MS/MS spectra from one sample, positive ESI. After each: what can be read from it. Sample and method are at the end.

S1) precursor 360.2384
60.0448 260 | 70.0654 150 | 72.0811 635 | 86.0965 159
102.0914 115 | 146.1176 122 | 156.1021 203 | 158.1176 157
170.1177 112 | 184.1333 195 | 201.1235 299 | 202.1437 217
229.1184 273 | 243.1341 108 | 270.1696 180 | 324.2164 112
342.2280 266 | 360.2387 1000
C18H34NO6+; most likely C18H33NO6 as [M+H]+. No structure assigned. A better scan would help confirm this. Estimated probability 0.88. Elutes at 1.8 min.
Fragment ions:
  60.0448 = C2H6NO+
  70.0654 = C4H8N+
  72.0811 = C4H10N+
  86.0965 = C5H12N+
  102.0914 = C5H12NO+
  146.1176 = C7H16NO2+
  156.1021 = C8H14NO2+
  158.1176 = C8H16NO2+
  170.1177 = C9H16NO2+
  184.1333 = C10H18NO2+
  202.1437 = C10H20NO3+
  270.1696 = C14H24NO4+ (loss of C4H10O2)
  324.2164 = C18H30NO4+ (loss of 2 H2O)
  342.2280 = C18H32NO5+ (loss of H2O)
  360.2387 = precursor

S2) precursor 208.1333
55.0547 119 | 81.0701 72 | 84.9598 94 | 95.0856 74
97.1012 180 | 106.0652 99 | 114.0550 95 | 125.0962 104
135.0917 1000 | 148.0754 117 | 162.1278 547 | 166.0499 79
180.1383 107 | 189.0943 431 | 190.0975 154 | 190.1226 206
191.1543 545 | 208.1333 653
Composition C12H18NO2+; not identified further. Elutes at 2.0 min.

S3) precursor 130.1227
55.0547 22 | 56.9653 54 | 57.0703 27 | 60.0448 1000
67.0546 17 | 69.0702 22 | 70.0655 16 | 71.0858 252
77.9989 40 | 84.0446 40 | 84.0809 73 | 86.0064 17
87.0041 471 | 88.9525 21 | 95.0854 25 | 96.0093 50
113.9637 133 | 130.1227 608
Tentative composition C7H16NO+. Estimated probability 0.69. Elutes at 2.1 min.
Fragment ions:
  60.0448 = C2H6NO+ (loss of C5H10)
  71.0858 = C5H11+ (loss of C2H5NO)
  84.0809 = C5H10N+ (loss of C2H6O)
  130.1227 = precursor
Ranked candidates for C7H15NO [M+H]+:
  N-pentylacetamide, CCCCCNC(C)=O 15%
  N-(3-Methylbutyl)acetamide, CC(=O)NCCC(C)C 3%
  something else 82%

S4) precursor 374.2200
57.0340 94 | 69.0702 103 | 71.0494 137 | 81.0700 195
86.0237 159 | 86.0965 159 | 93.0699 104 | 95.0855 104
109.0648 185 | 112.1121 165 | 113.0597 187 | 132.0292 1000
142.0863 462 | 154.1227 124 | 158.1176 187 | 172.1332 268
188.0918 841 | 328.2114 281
By mass alone: 112.1121 C7H14N+, 95.0855 C7H11+, 93.0699 C7H9+, 86.0965 C5H12N+, 86.0237 C3H4NO2+, 81.0700 C6H9+, 71.0494 C4H7O+, 69.0702 C5H9+, 57.0340 C3H5O+. Often a marker: 86.0965 (leucine or isoleucine immonium); isomers are possible. Formula: undetermined. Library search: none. Elutes at 2.1 min.

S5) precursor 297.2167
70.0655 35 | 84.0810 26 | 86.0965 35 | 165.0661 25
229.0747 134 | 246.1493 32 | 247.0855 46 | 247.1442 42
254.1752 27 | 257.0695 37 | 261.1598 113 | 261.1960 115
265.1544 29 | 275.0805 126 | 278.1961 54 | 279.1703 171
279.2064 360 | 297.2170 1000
C16H29N2O3+; most likely C16H28N2O3 as [M+H]+. No structure assigned. Elutes at 2.1 min.

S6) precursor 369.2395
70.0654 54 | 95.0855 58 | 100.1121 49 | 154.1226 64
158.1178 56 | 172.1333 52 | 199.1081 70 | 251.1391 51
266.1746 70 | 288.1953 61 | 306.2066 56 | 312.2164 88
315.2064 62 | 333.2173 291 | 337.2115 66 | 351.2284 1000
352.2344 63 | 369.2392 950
[M+H]+ of C19H32N2O5; probably O=C(O)CCCCCCC1C(=O)NC(=O)N1CCC(O)C1CCCCC1 or a near isomer. Estimated probability 0.81. Elutes at 2.4 min.
Fragment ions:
  70.0654 = C4H8N+
  95.0855 = C7H11+
  100.1121 = C6H14N+
  154.1226 = C9H16NO+
  158.1178 = C8H16NO2+
  172.1333 = C9H18NO2+
  199.1081 = C9H15N2O3+
  251.1391 = C13H19N2O3+
  266.1746 = C15H24NO3+
  288.1953 = C18H26NO2+ (loss of CH7NO3)
  306.2066 = C18H28NO3+ (loss of CH5NO2)
  312.2164 = C17H30NO4+ (loss of C2H3NO)
  315.2064 = C19H27N2O2+ (loss of 3 H2O)
  333.2173 = C19H29N2O3+ (loss of 2 H2O)
  337.2115 = C18H29N2O4+ (loss of CH4O)
  351.2284 = C19H31N2O4+ (loss of H2O)
  369.2392 = precursor
Ranked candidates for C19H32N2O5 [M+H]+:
  O=C(O)CCCCCCC1C(=O)NC(=O)N1CCC(O)C1CCCCC1 46%
  something else 54%

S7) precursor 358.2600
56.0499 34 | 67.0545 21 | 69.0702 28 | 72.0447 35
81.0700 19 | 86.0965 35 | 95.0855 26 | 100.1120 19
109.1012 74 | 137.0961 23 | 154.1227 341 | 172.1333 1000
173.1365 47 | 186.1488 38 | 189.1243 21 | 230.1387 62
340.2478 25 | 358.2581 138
Tentative composition C19H36NO5+. Estimated probability 0.69. Elutes at 2.5 min.
Fragment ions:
  109.1012 = C8H13+
  154.1227 = C9H16NO+
  172.1333 = C9H18NO2+
  230.1387 = C11H20NO4+
  358.2581 = precursor
Ranked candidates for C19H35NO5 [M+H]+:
  COC(=O)C=C(CC(NC(C(=O)OC(C)(C)C)C(C)C)C(C)C)OC 4%
  CCCC(CC(=CC(=O)OC)OC)NC(C(=O)OC(C)(C)C)C(C)C 4%
  CCCC(OC1CC(C)(C)C(N)(CC)C1=O)C(OC(C)=O)C(C)(C)O 3%
  something else 89%

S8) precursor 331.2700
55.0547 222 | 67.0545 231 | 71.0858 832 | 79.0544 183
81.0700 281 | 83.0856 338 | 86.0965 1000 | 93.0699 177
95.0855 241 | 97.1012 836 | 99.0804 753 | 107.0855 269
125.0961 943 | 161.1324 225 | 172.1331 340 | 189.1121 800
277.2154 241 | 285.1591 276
By mass alone: 107.0855 C8H11+, 97.1012 C7H13+, 95.0855 C7H11+, 93.0699 C7H9+, 86.0965 C5H12N+, 83.0856 C6H11+, 81.0700 C6H9+, 79.0544 C6H7+, 71.0858 C5H11+, 67.0545 C5H7+, 55.0547 C4H7+. Often a marker: 86.0965 (leucine or isoleucine immonium); isomers are possible. Formula candidates: C16H35N4O3+ (score 0.12, explains 85%). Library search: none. Elutes at 2.6 min.

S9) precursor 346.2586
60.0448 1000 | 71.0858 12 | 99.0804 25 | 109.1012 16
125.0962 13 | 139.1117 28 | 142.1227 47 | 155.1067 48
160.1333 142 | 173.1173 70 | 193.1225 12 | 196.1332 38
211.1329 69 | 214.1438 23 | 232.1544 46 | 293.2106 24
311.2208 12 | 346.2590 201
Tentative composition C18H36NO5+. A better scan would help confirm this. Estimated probability 0.89. Elutes at 2.6 min.
Fragment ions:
  155.1067 = C9H15O2+
  160.1333 = C8H18NO2+
  173.1173 = C9H17O3+
  232.1544 = C11H22NO4+
  346.2590 = precursor

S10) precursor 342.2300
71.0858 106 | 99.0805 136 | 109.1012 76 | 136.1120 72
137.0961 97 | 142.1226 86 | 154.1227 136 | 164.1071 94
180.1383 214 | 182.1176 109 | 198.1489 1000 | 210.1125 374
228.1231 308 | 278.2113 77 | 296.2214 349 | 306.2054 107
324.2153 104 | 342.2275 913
By mass alone: 136.1120 C9H14N+, 109.1012 C8H13+, 71.0858 C5H11+. Formula: undetermined. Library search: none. Elutes at 2.7 min.

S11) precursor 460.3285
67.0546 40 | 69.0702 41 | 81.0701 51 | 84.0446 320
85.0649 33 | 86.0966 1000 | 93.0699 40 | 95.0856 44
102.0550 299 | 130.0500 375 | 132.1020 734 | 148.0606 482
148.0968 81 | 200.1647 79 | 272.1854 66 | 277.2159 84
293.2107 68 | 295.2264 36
By mass alone: 148.0968 C6H14NO3+, 132.1020 C6H14NO2+, 130.0500 C5H8NO3+, 102.0550 C4H8NO2+, 86.0966 C5H12N+, 84.0446 C4H6NO+, 81.0701 C6H9+. Often a marker: 86.0966 (leucine or isoleucine immonium), 84.0446 (glutamate or glutamine fragment); isomers are possible. Formula candidates: C24H46NO7+ (score 0.12, explains 90%). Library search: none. Elutes at 2.7 min.

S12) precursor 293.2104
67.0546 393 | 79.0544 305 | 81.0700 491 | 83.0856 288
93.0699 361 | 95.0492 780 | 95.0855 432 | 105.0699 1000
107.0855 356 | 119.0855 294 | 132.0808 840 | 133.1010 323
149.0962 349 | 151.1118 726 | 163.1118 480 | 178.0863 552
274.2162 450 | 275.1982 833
C18H29O3+; most likely C18H28O3 as [M+H]+. No structure assigned. Estimated probability 0.84. Elutes at 2.7 min.
Fragment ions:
  67.0546 = C5H7+
  79.0544 = C6H7+
  81.0700 = C6H9+
  83.0856 = C6H11+
  93.0699 = C7H9+
  95.0492 = C6H7O+
  95.0855 = C7H11+
  105.0699 = C8H9+
  107.0855 = C8H11+
  119.0855 = C9H11+
  133.1010 = C10H13+
  149.0962 = C10H13O+
  151.1118 = C10H15O+
  163.1118 = C11H15O+

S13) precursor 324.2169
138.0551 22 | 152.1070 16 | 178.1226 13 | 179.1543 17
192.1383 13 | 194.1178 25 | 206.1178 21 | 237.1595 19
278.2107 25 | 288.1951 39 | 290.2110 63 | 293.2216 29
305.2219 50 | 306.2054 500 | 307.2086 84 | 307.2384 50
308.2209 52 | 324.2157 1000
Composition C18H30NO4+; not identified further. A better scan would help confirm this. Estimated probability 0.94. Elutes at 2.8 min.
Fragment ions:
  138.0551 = C7H8NO2+
  194.1178 = C11H16NO2+
  206.1178 = C12H16NO2+
  278.2107 = C17H28NO2+ (loss of CH2O2)
  288.1951 = C18H26NO2+ (loss of 2 H2O)
  306.2054 = C18H28NO3+ (loss of H2O)
  324.2157 = precursor

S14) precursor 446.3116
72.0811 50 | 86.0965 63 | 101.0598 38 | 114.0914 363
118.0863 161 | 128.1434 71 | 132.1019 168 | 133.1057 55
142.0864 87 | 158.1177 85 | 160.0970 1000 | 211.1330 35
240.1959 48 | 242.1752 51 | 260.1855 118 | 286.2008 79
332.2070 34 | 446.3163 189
Tentative composition C23H44NO7+. A better scan would help confirm this. Estimated probability 0.80. Elutes at 2.8 min.
Fragment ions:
  158.1177 = C8H16NO2+
  160.0970 = C7H14NO3+
  240.1959 = C14H26NO2+
  242.1752 = C13H24NO3+
  260.1855 = C13H26NO4+
  286.2008 = C15H28NO4+
  446.3163 = precursor

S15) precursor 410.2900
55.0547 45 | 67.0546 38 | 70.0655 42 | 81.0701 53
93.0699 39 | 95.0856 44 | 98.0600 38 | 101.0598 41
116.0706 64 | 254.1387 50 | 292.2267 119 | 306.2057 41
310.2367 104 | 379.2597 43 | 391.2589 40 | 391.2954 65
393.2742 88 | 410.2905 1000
Tentative composition C23H40NO5+. Estimated probability 0.62. Elutes at 2.9 min.
Fragment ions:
  55.0547 = C4H7+
  67.0546 = C5H7+
  70.0655 = C4H8N+
  81.0701 = C6H9+
  93.0699 = C7H9+
  95.0856 = C7H11+
  98.0600 = C5H8NO+
  101.0598 = C5H9O2+
  116.0706 = C5H10NO2+
  254.1387 = C13H20NO4+
  292.2267 = C18H30NO2+
  306.2057 = C18H28NO3+
  310.2367 = C18H32NO3+
  410.2905 = precursor

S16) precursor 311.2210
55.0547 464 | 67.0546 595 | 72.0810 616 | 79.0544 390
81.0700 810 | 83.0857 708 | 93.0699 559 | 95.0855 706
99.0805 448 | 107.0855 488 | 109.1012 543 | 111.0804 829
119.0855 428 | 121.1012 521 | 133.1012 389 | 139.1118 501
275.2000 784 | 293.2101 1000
Neutral losses: H2O to 293.2101, 2 H2O to 275.2000. By mass alone: 133.1012 C10H13+, 119.0855 C9H11+, 109.1012 C8H13+, 107.0855 C8H11+, 95.0855 C7H11+, 93.0699 C7H9+, 83.0857 C6H11+, 81.0700 C6H9+, 79.0544 C6H7+, 72.0810 C4H10N+, 67.0546 C5H7+, 55.0547 C4H7+. Formula: undetermined. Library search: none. Elutes at 2.9 min.

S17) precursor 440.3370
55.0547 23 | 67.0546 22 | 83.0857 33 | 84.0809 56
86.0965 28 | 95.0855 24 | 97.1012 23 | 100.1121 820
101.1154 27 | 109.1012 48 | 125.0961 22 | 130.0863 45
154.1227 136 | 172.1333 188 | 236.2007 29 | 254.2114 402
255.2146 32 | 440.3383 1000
Tentative composition C25H46NO5+. The call may need more than this one scan. Estimated probability 0.63. Elutes at 3.0 min.
Fragment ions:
  109.1012 = C8H13+
  154.1227 = C9H16NO+
  172.1333 = C9H18NO2+
  254.2114 = C15H28NO2+
  440.3383 = precursor

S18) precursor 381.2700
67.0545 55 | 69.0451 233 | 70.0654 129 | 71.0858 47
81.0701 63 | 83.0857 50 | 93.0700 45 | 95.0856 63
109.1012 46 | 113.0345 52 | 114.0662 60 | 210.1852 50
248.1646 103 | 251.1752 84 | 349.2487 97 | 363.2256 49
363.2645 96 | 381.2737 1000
By mass alone: 113.0345 C4H5N2O2+, 109.1012 C8H13+, 95.0856 C7H11+, 93.0700 C7H9+, 83.0857 C6H11+, 81.0701 C6H9+, 71.0858 C5H11+, 70.0654 C4H8N+, 69.0451 C3H5N2+, 67.0545 C5H7+. Often a marker: 70.0654 (proline immonium); isomers are possible. Formula: undetermined. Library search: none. Elutes at 3.0 min.

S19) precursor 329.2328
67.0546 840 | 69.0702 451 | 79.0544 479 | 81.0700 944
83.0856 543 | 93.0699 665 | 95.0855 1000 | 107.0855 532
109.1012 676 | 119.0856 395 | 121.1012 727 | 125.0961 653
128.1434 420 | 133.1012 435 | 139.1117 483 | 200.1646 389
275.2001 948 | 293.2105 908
Tentative composition C18H33O5+. Estimated probability 0.85. Elutes at 3.1 min.
Fragment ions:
  67.0546 = C5H7+
  69.0702 = C5H9+
  79.0544 = C6H7+
  81.0700 = C6H9+
  83.0856 = C6H11+
  93.0699 = C7H9+
  95.0855 = C7H11+
  107.0855 = C8H11+
  109.1012 = C8H13+
  119.0856 = C9H11+
  125.0961 = C8H13O+
  133.1012 = C10H13+
  139.1117 = C9H15O+
  275.2001 = C18H27O2+ (loss of 3 H2O)
  293.2105 = C18H29O3+ (loss of 2 H2O)

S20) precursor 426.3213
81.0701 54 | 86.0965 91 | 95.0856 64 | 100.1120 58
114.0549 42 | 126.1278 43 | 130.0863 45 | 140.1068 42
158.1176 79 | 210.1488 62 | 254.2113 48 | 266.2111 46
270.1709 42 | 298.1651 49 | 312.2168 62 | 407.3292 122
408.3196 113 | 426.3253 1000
By mass alone: 126.1278 C8H16N+, 114.0549 C5H8NO2+, 100.1120 C6H14N+, 95.0856 C7H11+, 86.0965 C5H12N+, 81.0701 C6H9+. Often a marker: 86.0965 (leucine or isoleucine immonium); isomers are possible. Formula: undetermined. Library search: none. Elutes at 3.2 min.

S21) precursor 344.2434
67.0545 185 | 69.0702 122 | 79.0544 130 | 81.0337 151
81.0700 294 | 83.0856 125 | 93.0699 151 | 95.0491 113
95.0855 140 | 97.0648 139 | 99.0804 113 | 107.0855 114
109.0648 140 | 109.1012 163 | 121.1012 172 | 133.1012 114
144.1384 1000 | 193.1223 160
Tentative composition C18H34NO5+. A better scan would help confirm this. Estimated probability 0.80. Elutes at 3.2 min.
Fragment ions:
  67.0545 = C5H7+
  69.0702 = C5H9+
  79.0544 = C6H7+
  81.0337 = C5H5O+
  81.0700 = C6H9+
  83.0856 = C6H11+
  93.0699 = C7H9+
  95.0491 = C6H7O+
  95.0855 = C7H11+
  97.0648 = C6H9O+
  99.0804 = C6H11O+
  107.0855 = C8H11+
  109.0648 = C7H9O+
  109.1012 = C8H13+
  133.1012 = C10H13+

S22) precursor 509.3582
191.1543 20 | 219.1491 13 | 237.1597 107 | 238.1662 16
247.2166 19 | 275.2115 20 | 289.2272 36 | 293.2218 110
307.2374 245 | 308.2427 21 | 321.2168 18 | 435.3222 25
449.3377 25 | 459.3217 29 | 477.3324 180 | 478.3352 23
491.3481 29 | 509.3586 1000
Tentative composition C28H49N2O6+. Estimated probability 0.86. Elutes at 3.3 min.
Fragment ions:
  191.1543 = C12H19N2+
  219.1491 = C13H19N2O+
  237.1597 = C13H21N2O2+
  238.1662 = C10H24NO5+
  247.2166 = C16H27N2+
  275.2115 = C17H27N2O+
  289.2272 = C18H29N2O+
  293.2218 = C17H29N2O2+
  307.2374 = C18H31N2O2+
  321.2168 = C18H29N2O3+
  435.3222 = C25H43N2O4+ (loss of C3H6O2)
  449.3377 = C26H45N2O4+ (loss of C2H4O2)
  459.3217 = C27H43N2O4+ (loss of CH6O2)
  477.3324 = C27H45N2O5+ (loss of CH4O)
  491.3481 = C28H47N2O5+ (loss of H2O)
  509.3586 = precursor

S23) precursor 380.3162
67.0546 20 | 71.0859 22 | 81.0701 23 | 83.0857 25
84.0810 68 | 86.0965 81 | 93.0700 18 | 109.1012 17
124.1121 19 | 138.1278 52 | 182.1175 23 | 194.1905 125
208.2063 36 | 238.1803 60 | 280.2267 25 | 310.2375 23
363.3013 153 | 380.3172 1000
Tentative composition C23H42NO3+. Estimated probability 0.82. Elutes at 3.3 min.
Fragment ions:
  67.0546 = C5H7+
  71.0859 = C5H11+
  81.0701 = C6H9+
  83.0857 = C6H11+
  84.0810 = C5H10N+
  86.0965 = C5H12N+
  93.0700 = C7H9+
  109.1012 = C8H13+
  124.1121 = C8H14N+
  138.1278 = C9H16N+
  182.1175 = C10H16NO2+
  194.1905 = C13H24N+
  208.2063 = C14H26N+
  238.1803 = C14H24NO2+
  280.2267 = C17H30NO2+
  310.2375 = C18H32NO3+ (loss of C5H10)
  380.3172 = precursor

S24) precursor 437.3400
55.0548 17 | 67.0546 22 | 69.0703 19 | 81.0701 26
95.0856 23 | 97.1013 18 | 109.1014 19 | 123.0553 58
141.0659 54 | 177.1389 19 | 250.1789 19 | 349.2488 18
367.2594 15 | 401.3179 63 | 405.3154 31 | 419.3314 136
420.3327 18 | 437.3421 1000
Neutral losses: H2O to 419.3314, CH4O to 405.3154, 2 H2O to 401.3179. Formula candidates: C22H49N2O4S+ (score 0.84, explains 84%). The first would be C22H48N2O4S as [M+H]+. Assuming C22H49N2O4S+: fragments: 419.3314 C22H47N2O3S+, 405.3154 C21H45N2O3S+, 401.3179 C22H45N2O2S+, 177.1389 C11H17N2+, 141.0659 C6H9N2O2+, 123.0553 C6H7N2O+, 109.1014 C8H13+, 97.1013 C7H13+, 95.0856 C7H11+, 81.0701 C6H9+, 69.0703 C5H9+, 67.0546 C5H7+, 55.0548 C4H7+. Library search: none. Elutes at 3.3 min.

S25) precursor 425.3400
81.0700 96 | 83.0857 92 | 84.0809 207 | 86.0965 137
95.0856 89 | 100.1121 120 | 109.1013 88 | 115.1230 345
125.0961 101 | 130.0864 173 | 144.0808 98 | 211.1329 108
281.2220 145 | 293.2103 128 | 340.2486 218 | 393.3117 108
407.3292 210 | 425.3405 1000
Neutral losses: H2O to 407.3292. By mass alone: 144.0808 C10H10N+, 130.0864 C6H12NO2+, 115.1230 C6H15N2+, 109.1013 C8H13+, 100.1121 C6H14N+, 95.0856 C7H11+, 86.0965 C5H12N+, 84.0809 C5H10N+, 83.0857 C6H11+, 81.0700 C6H9+. Often a marker: 86.0965 (leucine or isoleucine immonium), 84.0809 (lysine or pipecolate immonium); isomers are possible. Formula: undetermined. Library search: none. Elutes at 3.4 min.

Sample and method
Source given for the study: environmental samples
MS platform: Q Exactive
Study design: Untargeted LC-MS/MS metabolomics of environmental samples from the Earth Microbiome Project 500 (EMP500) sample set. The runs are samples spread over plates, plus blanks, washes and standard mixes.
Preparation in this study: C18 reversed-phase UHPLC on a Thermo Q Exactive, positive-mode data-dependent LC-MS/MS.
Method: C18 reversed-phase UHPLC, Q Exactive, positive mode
Dataset: EMP 500 Metabolomics
